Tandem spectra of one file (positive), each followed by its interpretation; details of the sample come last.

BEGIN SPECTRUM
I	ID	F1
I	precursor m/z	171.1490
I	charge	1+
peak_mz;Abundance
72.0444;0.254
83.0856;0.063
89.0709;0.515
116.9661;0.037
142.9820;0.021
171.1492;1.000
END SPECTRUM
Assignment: C9H19N2O+; most likely C9H18N2O as [M+H]+. No structure assigned. Retention 369 s.
Possible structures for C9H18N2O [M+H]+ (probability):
3-Cyclohexyl-1,1-dimethylurea, CN(C)C(=O)NC1CCCCC1 28%
not listed 72%
Peaks:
171.1492 C9H19N2O+ (precursor)
89.0709 C3H9N2O+ (C6H10 lost)
83.0856 C6H11+ (C3H8N2O lost)
72.0444 C3H6NO+ (C6H13N lost)

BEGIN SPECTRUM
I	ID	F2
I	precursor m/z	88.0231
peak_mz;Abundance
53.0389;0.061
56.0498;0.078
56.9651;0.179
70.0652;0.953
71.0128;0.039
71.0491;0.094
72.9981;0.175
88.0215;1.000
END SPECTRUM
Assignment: Small ions: 56.0498 C3H6N+. Retention 369 s.

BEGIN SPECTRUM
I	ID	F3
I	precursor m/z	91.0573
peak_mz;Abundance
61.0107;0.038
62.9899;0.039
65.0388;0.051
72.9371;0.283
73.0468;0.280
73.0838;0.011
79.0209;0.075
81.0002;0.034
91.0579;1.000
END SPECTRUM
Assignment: Losses from the precursor: H2O to 73.0468. Retention 370 s.

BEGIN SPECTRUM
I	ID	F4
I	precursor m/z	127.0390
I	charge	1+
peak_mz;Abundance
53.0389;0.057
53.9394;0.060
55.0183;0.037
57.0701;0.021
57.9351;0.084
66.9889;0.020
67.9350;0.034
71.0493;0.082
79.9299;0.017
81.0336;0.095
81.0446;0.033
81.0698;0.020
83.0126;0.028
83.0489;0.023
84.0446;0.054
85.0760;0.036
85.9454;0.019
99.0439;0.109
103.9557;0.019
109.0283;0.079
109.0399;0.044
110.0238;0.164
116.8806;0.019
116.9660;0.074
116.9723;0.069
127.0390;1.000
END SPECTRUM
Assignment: Composition C6H7O3+; not identified further. Retention 371 s.

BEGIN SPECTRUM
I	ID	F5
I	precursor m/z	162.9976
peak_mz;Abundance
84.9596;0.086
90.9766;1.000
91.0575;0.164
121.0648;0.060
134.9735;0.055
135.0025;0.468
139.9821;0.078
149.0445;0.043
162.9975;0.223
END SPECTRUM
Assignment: Reads as inorganic or metal-containing ion. Retention 371 s.

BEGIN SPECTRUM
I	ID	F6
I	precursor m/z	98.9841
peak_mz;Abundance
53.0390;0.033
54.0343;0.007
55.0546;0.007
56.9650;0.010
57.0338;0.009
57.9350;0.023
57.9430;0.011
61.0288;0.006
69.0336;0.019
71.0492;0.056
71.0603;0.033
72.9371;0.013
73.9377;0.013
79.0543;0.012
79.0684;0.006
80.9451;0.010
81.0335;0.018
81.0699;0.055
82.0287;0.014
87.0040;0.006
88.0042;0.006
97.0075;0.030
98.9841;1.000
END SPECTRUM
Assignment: Unassigned. Retention 371 s.

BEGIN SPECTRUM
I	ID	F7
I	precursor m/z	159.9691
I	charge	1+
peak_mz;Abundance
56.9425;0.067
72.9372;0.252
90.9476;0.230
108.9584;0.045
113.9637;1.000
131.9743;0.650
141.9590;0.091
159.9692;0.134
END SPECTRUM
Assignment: Reads as inorganic or metal-containing ion. Retention 372 s.

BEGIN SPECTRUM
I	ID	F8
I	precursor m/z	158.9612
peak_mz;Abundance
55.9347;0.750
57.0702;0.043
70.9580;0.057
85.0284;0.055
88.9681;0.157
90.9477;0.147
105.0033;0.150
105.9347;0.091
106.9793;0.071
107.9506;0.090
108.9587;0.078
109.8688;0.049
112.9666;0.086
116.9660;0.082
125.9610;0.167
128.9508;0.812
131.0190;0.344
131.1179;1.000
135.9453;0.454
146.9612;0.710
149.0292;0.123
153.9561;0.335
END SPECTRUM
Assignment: Reads as inorganic or metal-containing ion. Retention 372 s.

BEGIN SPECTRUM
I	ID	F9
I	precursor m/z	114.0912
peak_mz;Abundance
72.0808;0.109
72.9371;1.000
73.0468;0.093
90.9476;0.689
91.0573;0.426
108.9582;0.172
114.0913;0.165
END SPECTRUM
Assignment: Composition C6H12NO+; not identified further. This ion alone may not settle the call. Some main peaks are unassigned, so the spectrum may be mixed. Retention 373 s.

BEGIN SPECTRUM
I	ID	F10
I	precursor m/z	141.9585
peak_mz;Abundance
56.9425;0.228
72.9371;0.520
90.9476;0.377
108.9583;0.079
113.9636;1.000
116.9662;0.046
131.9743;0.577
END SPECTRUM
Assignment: Reads as inorganic or metal-containing ion. Retention 374 s.

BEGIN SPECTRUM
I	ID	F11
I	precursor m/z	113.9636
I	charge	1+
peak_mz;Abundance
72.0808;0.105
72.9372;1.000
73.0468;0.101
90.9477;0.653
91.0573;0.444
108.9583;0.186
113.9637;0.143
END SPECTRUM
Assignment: Reads as iron adduct ion (FeC2H4NO+). Retention 374 s.

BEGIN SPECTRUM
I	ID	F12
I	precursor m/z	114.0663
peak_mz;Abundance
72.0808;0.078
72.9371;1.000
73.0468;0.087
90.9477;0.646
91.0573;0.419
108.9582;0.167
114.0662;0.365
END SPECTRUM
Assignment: Ion formula probably C4H8N3O+. This spectrum alone may not be enough to confirm it. Some main peaks are unassigned, so the spectrum may be mixed. Retention 374 s.

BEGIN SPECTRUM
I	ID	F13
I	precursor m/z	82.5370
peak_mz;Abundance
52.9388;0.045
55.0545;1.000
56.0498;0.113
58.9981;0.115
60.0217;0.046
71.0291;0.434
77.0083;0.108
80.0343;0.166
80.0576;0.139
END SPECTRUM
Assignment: Not annotated. Retention 375 s.

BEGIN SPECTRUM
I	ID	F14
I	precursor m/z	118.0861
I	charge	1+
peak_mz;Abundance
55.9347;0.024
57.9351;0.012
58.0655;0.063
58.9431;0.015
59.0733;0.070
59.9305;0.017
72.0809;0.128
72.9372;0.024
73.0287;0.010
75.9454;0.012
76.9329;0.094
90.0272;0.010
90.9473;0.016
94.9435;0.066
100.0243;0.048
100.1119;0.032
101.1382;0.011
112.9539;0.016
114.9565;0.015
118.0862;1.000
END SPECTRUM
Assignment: Composition C5H12NO2+; not identified further. Retention 375 s.

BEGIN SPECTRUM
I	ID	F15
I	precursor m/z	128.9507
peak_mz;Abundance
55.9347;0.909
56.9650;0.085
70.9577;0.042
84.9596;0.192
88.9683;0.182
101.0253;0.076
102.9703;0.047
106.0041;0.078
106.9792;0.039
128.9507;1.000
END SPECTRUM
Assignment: Reads as inorganic or metal-containing ion. Retention 376 s.

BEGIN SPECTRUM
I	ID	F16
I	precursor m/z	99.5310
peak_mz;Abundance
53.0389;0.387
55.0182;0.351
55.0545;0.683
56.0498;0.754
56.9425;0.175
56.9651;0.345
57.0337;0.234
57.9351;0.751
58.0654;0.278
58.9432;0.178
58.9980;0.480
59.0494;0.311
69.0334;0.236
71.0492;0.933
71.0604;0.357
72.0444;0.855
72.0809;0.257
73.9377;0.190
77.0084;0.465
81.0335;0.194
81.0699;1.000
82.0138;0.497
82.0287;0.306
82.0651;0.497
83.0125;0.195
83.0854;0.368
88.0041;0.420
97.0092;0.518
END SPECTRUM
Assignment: No confident match or formula. Retention 376 s.

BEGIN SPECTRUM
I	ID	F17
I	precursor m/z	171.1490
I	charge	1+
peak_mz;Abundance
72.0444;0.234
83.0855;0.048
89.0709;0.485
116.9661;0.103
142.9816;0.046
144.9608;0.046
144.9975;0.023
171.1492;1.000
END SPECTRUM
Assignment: C9H19N2O+; most likely C9H18N2O as [M+H]+. No structure assigned. Retention 376 s.
Possible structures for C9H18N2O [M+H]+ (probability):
3-Cyclohexyl-1,1-dimethylurea, CN(C)C(=O)NC1CCCCC1 27%
not listed 73%
Peaks:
171.1492 C9H19N2O+ (precursor)
89.0709 C3H9N2O+ (C6H10 lost)
83.0855 C6H11+ (C3H8N2O lost)
72.0444 C3H6NO+ (C6H13N lost)

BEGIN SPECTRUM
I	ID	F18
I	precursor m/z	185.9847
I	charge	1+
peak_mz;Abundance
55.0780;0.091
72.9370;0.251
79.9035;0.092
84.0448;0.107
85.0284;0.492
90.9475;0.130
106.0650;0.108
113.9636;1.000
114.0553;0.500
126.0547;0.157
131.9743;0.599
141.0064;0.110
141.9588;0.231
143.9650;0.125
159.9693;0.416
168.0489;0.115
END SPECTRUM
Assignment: Reads as iron adduct ion (FeC5H8NO3+). Retention 376 s.

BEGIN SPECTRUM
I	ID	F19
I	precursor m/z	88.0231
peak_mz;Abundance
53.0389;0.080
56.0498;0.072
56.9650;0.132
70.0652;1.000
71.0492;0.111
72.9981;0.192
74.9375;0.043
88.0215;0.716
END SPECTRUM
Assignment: Small ions: 56.0498 C3H6N+. Retention 377 s.

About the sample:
Source: Homo sapiens
Preparation in this study: UHPLC-MS/MS on Vanquish with Q-Exactive Orbitrap, positive polarity, data-dependent MS2 with different intensity/exclusion settings (IE0, IE1, IE2); pooled reference materials.
This injection: method: LC-MS/MS positive, data-dependent MS2 setting IE0; material: serum
Title: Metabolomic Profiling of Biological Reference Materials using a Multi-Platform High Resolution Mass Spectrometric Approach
